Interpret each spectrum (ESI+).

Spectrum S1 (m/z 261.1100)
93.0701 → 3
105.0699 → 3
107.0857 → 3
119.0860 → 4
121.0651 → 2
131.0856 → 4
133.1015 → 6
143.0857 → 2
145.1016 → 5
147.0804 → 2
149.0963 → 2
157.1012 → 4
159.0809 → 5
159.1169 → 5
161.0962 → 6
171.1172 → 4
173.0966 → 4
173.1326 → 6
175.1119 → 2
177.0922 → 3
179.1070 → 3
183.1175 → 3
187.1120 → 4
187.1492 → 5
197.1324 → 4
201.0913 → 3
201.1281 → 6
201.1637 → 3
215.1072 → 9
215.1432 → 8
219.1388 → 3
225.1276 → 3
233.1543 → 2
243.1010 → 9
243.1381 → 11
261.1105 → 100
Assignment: C13H18NaO4+; most likely C13H18O4 as [M+Na]+. No structure assigned. Confidence 0.89. Observed at 7.6 min.

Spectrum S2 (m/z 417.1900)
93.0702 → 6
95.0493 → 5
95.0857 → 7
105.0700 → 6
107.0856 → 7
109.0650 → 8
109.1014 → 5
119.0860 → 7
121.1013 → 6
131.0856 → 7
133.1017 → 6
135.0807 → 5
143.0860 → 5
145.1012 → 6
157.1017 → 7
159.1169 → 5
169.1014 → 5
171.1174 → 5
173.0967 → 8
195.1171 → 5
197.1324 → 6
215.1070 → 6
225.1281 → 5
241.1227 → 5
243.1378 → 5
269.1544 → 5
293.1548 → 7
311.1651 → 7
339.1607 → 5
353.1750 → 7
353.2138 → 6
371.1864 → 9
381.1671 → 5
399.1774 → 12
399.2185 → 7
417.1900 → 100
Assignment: Neutral losses: CH2O2 + H2O to 353.1750. Ion formula probably C23H29O7+. This scan alone may not settle the call. Confidence 0.86. Observed at 7.4 min.

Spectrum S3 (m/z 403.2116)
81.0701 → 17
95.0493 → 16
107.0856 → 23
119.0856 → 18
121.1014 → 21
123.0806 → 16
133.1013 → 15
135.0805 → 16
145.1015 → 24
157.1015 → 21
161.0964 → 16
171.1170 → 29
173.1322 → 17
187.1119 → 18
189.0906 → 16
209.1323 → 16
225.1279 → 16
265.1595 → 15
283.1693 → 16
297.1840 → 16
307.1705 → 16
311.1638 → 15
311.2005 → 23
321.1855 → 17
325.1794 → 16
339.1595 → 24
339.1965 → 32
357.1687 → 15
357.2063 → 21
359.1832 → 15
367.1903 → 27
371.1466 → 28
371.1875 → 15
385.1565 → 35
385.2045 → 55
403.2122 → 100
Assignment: Neutral losses: 2 H2O to 367.1903, CH2O2 to 357.2063, CH2O2 + H2O to 339.1965. Fragments: 367.1903 C23H27O4+, 339.1965 C22H27O3+, 339.1595 C21H23O4+, 311.2005 C21H27O2+, 171.1170 C13H15+, 145.1015 C11H13+. Ion formula probably C23H31O6+. Confidence 0.77. Observed at 7.8 min.

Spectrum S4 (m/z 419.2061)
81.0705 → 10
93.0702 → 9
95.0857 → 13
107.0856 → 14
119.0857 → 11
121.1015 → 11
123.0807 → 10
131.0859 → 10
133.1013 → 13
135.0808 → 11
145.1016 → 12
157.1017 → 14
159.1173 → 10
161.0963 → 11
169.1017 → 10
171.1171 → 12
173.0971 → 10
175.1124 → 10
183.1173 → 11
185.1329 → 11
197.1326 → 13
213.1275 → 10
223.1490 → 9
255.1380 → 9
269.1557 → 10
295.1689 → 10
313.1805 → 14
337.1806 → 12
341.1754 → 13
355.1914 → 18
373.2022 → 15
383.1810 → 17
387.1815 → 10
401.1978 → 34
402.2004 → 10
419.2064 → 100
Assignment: Neutral losses: CH2O2 + H2O to 355.1914. Fragment formulas: 373.2022 C22H29O5+, 355.1914 C22H27O4+. Ion formula probably C23H31O7+. Confidence 0.81. Observed at 7.7 min.

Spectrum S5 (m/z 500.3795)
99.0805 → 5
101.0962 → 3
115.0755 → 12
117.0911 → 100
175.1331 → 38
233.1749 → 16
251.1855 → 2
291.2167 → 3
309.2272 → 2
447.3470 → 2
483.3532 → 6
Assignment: [M+NH4]+ of C24H50O9, probably PPG (8), CC(O)COC(C)COC(C)COC(C)COC(C)COC(C)COC(C)COC(C)CO. Likely class: Organooxygen compounds. Confidence 0.76. Observed at 7.8 min.
Candidates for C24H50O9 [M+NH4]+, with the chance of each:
- PPG (8), CC(O)COC(C)COC(C)COC(C)COC(C)COC(C)COC(C)COC(C)CO, p=0.76
- OCCCOCCCOCCCOCCCOCCCOCCCOCCCOCCCO, p=0.05
- CC(O)COC(C)COC(C)COC(C)COCC(C)OCC(C)OCC(C)OCC(C)O, p=0.04
- other, p=0.15

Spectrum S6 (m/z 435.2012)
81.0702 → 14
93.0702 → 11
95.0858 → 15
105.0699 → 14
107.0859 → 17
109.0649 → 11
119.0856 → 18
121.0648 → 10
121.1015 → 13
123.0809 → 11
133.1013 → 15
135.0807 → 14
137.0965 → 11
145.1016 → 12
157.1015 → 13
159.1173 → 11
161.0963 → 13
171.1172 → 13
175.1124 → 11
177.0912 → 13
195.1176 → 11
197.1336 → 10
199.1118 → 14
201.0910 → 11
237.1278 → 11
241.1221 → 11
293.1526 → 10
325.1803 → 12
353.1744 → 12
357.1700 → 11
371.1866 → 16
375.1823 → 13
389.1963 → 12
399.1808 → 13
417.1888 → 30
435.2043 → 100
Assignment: Neutral losses: 2 H2O to 399.1808, CH2O2 to 389.1963, CH2O2 + H2O to 371.1866. C23H31O8+; most likely C23H30O8 as [M+H]+. No structure assigned. Confidence 0.83. Observed at 7.4 min.

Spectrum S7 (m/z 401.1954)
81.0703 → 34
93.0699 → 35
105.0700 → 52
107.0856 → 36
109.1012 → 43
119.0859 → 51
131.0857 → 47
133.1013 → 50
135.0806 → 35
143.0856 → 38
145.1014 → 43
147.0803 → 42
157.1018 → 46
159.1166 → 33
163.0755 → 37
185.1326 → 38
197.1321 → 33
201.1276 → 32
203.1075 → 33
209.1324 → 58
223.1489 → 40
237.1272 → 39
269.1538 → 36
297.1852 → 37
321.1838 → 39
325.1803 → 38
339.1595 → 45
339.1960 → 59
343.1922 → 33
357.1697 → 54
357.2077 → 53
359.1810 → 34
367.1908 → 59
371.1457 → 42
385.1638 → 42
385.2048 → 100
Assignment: Neutral losses: C5H8O4 to 269.1538. C23H29O6+; most likely C23H28O6 as [M+H]+. No structure assigned. This scan alone may not settle the call. Confidence 0.76. Observed at 7.7 min.
Candidates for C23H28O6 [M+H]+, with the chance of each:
- CC12CCC(=O)C=C1CC(C(=O)O)C1C3CCC4(CCC(=O)O4)C3(C)CC3OC312, p=0.27
- CC12CC3OC34C(C3CC5(CC(=O)CCC54C)OC3=O)C1CCC21CCC(=O)O1, p=0.14
- CC12CCC(=O)C=C1CC(C(=O)O)C1C2C(=O)CC2(C)C1CCC21CCC(=O)O1, p=0.05
- CC12CCC(=O)C=C1C(O)C1C(=O)OC23CCC2(C)C(CCC24CCC(=O)O4)C13, p=0.03
- CC12CCC(=O)C=C1CC(C(=O)O)C1C2=CC(O)C2(C)C1CCC21CCC(=O)O1, p=0.03
- other, p=0.48

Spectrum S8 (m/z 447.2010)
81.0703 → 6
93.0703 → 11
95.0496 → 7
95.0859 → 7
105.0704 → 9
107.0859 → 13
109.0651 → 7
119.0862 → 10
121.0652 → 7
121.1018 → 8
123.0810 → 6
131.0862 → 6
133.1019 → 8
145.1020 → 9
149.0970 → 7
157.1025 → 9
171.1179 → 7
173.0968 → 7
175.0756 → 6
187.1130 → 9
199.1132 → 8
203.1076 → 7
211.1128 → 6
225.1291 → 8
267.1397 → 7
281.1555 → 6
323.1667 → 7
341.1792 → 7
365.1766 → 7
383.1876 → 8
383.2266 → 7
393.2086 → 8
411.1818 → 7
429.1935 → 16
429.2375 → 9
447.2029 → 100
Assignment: Ion formula probably C24H31O8+. Confidence 0.81. Observed at 7.3 min.

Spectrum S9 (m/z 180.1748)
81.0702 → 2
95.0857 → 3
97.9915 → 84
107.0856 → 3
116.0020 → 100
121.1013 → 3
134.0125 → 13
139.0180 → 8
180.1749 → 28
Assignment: Composition C12H22N+; not identified further. This scan alone may not settle the call. Some main peaks are unassigned, so the spectrum may be mixed. Observed at 7.4 min.

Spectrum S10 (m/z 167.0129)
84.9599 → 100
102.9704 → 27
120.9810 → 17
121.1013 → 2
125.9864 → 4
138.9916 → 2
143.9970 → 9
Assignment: Reads as inorganic or metal-containing ion. Confidence 0.80. Observed at 7.4 min.

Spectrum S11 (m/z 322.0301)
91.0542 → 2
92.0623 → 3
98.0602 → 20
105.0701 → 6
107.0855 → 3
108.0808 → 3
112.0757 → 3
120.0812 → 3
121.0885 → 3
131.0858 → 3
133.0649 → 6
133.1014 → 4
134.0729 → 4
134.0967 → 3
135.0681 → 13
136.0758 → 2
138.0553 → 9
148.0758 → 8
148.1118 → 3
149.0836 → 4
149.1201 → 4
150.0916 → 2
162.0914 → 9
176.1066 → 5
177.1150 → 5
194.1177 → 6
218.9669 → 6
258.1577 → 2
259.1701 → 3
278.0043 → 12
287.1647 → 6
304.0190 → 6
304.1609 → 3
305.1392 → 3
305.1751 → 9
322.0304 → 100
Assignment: Neutral losses: H2O to 304.0190. Fragments with one fitting formula: 120.0812 C8H10N+, 112.0757 C6H10NO+, 107.0855 C8H11+, 105.0701 C8H9+, 98.0602 C5H8NO+. Formula candidates: C15H13ClNO3S+ 0.14. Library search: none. Observed at 7.6 min.

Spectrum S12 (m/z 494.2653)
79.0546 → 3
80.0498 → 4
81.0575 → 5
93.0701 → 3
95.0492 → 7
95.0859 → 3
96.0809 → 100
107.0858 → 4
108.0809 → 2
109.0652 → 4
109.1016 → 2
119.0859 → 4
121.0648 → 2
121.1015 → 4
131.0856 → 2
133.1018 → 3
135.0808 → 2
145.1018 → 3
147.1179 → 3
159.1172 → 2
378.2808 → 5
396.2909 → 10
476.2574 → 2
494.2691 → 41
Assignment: Formula candidates: C28H36N3O5+ 0.78. Top candidate: [M+H]+ of C28H35N3O5. Under C28H36N3O5+: assigned ions: 378.2808 C26H36NO+, 119.0859 C9H11+, 107.0858 C8H11+, 96.0809 C6H10N+, 95.0492 C6H7O+, 80.0498 C5H6N+. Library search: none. Observed at 7.8 min.

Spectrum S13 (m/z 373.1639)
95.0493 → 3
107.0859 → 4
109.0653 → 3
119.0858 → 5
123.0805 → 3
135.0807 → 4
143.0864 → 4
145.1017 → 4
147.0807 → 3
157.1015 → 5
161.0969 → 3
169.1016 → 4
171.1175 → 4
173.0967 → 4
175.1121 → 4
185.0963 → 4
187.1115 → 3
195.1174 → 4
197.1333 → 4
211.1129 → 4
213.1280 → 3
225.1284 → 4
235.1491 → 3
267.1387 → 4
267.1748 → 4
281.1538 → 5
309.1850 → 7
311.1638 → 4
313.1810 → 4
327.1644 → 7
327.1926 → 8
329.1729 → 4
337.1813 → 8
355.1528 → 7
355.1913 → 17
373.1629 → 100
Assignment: Neutral losses: H2O to 355.1528. Ion formula probably C21H25O6+. May be an in-source fragment. Confidence 0.84. Observed at 7.5 min.

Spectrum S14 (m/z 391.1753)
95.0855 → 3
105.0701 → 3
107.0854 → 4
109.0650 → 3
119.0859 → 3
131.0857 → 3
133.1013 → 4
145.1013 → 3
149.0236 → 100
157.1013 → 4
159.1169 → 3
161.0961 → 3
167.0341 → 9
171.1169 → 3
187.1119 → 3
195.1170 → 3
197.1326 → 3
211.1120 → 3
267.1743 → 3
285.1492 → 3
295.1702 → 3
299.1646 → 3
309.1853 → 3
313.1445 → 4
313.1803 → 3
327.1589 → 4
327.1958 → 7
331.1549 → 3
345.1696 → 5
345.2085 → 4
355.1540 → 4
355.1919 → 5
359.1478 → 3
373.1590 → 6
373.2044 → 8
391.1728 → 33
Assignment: C21H27O7+; most likely C21H26O7 as [M+H]+. No structure assigned. Confidence 0.80. Observed at 7.6 min.

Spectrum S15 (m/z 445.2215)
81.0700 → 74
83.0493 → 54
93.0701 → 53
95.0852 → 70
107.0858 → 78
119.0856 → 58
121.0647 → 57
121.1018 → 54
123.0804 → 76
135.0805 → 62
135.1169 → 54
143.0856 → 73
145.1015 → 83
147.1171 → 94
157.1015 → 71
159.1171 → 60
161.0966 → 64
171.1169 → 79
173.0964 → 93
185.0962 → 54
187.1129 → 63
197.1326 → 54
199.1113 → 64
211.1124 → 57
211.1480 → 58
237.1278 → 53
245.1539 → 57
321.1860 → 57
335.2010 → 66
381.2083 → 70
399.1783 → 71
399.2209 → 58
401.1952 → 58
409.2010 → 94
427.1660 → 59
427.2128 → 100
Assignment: Neutral losses: 2 H2O to 409.2010. Composition C25H33O7+; not identified further. This scan alone may not settle the call. Confidence 0.90. Observed at 7.8 min.

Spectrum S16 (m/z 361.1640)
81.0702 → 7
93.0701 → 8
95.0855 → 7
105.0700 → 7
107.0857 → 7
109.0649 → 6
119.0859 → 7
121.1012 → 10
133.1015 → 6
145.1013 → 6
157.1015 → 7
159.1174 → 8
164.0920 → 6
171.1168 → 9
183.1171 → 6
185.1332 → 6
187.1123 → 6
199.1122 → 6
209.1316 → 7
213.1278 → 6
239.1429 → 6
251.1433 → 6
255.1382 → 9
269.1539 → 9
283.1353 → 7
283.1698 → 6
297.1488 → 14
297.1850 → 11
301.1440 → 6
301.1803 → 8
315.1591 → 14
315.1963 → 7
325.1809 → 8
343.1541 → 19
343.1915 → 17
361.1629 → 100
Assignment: Neutral losses: H2O to 343.1541, CH2O2 to 315.1591, CH2O2 + H2O to 297.1488, C6H8O6 to 185.1332. C20H25O6+; most likely C20H24O6 as [M+H]+. No structure assigned. Confidence 0.81. Observed at 7.6 min.

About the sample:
Source given for the study: environmental samples
Instrument: Q Exactive
Method: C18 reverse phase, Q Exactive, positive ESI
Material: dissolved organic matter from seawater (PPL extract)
Extract: solid phase extraction (PPL), methanol
Title: Lab ETNP 2017 and 2018
